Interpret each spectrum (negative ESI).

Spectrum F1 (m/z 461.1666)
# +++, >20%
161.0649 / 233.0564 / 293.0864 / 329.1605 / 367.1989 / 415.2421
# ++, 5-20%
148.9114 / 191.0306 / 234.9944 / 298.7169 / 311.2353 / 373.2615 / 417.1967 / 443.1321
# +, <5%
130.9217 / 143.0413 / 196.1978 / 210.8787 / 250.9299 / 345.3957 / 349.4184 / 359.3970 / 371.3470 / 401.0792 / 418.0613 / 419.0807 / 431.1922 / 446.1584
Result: Best ion formula, uncertain: C20H29O12-. Much of the strong signal is not assigned to this ion. The spectrum may be mixed. Retention time: 41.5 min. CE 35.

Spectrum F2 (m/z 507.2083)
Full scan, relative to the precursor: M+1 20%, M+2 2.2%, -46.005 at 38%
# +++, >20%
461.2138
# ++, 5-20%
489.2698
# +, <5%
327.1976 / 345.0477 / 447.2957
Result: Best ion formula, uncertain: C22H35O13-. A better scan would help confirm this. Much of the strong signal is not assigned to this ion. Retention time: 41.5 min. CE 35.

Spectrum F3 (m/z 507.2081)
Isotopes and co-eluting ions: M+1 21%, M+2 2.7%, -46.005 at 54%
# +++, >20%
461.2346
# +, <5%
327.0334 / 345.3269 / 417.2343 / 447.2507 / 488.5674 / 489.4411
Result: Best ion formula, uncertain: C22H35O13-. A better scan would help confirm this. Much of the strong signal is not assigned to this ion. Retention time: 41.5 min. CE 35.

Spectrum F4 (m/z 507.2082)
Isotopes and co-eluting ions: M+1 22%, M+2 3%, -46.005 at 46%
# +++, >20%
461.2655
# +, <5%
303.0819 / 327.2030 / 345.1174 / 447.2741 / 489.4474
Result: Best ion formula, uncertain: C22H35O13-. A better scan would help confirm this. Much of the strong signal is not assigned to this ion. Retention time: 41.5 min. CE 35.

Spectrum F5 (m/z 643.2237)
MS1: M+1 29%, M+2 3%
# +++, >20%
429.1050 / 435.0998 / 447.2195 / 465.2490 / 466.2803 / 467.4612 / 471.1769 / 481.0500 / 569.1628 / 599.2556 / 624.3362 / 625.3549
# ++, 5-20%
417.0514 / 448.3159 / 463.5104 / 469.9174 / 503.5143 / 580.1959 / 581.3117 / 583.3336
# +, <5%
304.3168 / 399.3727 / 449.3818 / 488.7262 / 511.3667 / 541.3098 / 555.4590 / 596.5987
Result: Best ion formula, uncertain: C29H39O16-. A better scan would help confirm this. Much of the strong signal is not assigned to this ion. Retention time: 41.6 min. CE 35.

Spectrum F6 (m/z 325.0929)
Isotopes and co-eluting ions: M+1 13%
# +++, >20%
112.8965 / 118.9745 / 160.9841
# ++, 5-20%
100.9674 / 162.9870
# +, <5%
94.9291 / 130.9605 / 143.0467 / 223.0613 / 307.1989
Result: Best ion formula, uncertain: C15H17O8-. A better scan would help confirm this. Much of the strong signal is not assigned to this ion. Retention time: 41.6 min. CE 35.

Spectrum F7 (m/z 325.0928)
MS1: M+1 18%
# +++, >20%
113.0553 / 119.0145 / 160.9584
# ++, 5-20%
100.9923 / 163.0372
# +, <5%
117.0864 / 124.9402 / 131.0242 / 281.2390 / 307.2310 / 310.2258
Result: Best ion formula, uncertain: C15H17O8-. A better scan would help confirm this. Much of the strong signal is not assigned to this ion. Retention time: 41.7 min. CE 35.

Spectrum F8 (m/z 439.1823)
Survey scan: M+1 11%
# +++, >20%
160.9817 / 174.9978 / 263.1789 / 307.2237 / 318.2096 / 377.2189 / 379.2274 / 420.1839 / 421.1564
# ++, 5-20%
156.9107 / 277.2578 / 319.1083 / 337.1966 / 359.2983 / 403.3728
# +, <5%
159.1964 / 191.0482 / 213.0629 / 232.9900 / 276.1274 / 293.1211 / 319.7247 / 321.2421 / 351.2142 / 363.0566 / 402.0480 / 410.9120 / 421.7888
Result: Best ion formula, uncertain: C18H31O12-. A better scan would help confirm this. Much of the strong signal is not assigned to this ion. Retention time: 41.7 min. CE 35.

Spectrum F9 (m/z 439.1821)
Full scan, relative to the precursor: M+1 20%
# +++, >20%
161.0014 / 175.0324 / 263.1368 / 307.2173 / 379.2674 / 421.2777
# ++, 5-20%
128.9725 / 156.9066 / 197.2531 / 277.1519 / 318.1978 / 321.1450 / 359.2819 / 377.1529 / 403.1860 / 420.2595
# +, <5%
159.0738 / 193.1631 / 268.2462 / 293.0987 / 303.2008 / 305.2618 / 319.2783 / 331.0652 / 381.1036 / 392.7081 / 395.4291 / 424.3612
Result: Best ion formula, uncertain: C18H31O12-. A better scan would help confirm this. Much of the strong signal is not assigned to this ion. Retention time: 41.7 min. CE 35.

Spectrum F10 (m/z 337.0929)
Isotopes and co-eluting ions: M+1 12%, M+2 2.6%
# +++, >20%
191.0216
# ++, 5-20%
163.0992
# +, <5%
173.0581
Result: Best ion formula, uncertain: C16H17O8-. A better scan would help confirm this. Retention time: 41.9 min. CE 35.

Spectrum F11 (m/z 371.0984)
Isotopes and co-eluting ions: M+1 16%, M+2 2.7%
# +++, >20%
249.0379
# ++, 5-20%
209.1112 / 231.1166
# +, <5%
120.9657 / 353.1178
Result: Best ion formula, uncertain: C16H19O10-. This ion alone may not settle the call. Much of the strong signal is not assigned to this ion. Retention time: 41.9 min. CE 35.

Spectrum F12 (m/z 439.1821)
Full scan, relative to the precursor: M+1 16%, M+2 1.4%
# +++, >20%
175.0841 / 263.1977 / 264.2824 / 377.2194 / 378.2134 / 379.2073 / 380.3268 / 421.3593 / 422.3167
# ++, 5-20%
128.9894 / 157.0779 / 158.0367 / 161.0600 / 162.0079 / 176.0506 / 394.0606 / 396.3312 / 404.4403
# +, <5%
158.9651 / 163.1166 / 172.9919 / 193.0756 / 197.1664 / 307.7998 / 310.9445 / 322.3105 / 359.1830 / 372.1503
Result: Best ion formula, uncertain: C18H31O12-. A better scan would help confirm this. Much of the strong signal is not assigned to this ion. Retention time: 41.9 min. CE 35.

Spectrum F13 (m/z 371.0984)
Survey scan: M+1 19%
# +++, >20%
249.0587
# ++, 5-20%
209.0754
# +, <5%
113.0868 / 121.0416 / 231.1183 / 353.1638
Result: Best ion formula, uncertain: C16H19O10-. This ion alone may not settle the call. Much of the strong signal is not assigned to this ion. Retention time: 41.9 min. CE 35.

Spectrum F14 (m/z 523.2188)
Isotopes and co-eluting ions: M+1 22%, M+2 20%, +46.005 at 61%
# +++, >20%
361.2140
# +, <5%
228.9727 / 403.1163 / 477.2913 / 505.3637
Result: Best ion formula, uncertain: C26H35O11-. A better scan would help confirm this. Retention time: 41.9 min. CE 35.

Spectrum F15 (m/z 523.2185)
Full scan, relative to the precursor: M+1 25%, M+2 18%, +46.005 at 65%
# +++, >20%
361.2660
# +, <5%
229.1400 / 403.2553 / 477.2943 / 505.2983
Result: Best ion formula, uncertain: C26H35O11-. A better scan would help confirm this. Much of the strong signal is not assigned to this ion. Retention time: 42.0 min. CE 35.

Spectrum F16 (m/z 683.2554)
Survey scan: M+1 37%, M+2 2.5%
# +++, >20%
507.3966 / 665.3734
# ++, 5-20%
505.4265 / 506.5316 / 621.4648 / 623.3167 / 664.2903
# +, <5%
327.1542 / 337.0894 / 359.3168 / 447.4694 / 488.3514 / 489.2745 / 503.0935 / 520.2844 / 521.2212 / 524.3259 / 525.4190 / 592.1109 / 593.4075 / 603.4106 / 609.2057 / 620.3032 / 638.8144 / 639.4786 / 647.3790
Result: Best ion formula, uncertain: C32H43O16-. Much of the strong signal is not assigned to this ion. Retention time: 42.0 min. CE 35.

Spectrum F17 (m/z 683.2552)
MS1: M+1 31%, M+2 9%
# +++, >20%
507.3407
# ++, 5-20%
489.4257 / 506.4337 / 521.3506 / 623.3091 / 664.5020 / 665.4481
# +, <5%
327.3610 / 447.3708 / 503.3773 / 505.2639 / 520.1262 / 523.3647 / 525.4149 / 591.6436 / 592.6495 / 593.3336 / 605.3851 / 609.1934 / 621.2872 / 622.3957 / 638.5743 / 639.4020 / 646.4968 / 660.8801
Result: Best ion formula, uncertain: C32H43O16-. Much of the strong signal is not assigned to this ion. Retention time: 42.0 min. CE 35.

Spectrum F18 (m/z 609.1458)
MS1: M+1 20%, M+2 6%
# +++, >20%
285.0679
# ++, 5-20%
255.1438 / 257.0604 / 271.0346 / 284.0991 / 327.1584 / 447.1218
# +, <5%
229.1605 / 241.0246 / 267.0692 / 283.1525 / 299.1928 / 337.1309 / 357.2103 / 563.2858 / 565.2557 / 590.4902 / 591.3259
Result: Best ion formula, uncertain: C27H29O16-. A better scan would help confirm this. Much of the strong signal is not assigned to this ion. Retention time: 42.0 min. CE 35.

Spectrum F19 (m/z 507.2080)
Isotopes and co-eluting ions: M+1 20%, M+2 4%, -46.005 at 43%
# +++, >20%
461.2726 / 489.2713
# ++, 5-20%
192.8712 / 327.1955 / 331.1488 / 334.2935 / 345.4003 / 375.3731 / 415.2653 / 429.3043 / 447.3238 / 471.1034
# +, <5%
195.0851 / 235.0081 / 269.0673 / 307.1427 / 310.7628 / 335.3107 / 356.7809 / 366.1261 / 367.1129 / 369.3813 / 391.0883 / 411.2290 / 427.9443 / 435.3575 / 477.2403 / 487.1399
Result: Best ion formula, uncertain: C22H35O13-. Much of the strong signal is not assigned to this ion. Retention time: 42.0 min. CE 35.

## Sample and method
Listed for the study as a whole: Petroselinum crispum, blank sample
Instrument: LTQ-FT (Thermo Fisher Scientific)
Sample metadata: cultivar: Paramount; treatment: greenhouse grown; tissue: shoot; organism: Petroselinum crispum
Title: LC-MS analysis of parsley
